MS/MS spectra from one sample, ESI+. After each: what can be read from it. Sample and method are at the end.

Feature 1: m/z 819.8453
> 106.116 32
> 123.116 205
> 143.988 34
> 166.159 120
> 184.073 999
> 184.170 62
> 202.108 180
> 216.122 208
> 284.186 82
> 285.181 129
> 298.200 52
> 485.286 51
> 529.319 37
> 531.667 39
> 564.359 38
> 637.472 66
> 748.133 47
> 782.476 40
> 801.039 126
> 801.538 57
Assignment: Small ions: 166.159 C11H20N+, 123.116 C9H15+. The spectrum may be mixed. It comes off at 5.7 min. Collision energy 30.

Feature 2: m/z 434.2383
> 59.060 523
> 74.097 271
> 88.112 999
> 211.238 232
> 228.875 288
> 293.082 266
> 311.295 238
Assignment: Small ions: 88.112 C5H14N+, 59.060 C2H7N2+. The spectrum may be mixed. It comes off at 5.7 min. Collision energy 30.

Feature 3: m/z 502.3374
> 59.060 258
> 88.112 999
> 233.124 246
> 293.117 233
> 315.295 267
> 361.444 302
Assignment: Small ions: 88.112 C5H14N+, 59.060 C2H7N2+. The spectrum may be mixed. It comes off at 5.8 min. Collision energy 30.

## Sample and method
Source: Caenorhabditis elegans
MS platform: Thermo Orbitrap ID-X Tribrid
Study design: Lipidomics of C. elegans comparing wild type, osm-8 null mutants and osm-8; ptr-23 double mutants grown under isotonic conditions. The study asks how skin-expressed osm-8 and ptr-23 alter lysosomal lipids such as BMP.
Run details: time: day 1 adult; material: whole worms (day 1 adults); method: positive mode lipidomics, C18; genotype: osm-8(dr170) mutant; medium: NGM plates with OP50, 51 mM NaCl
Data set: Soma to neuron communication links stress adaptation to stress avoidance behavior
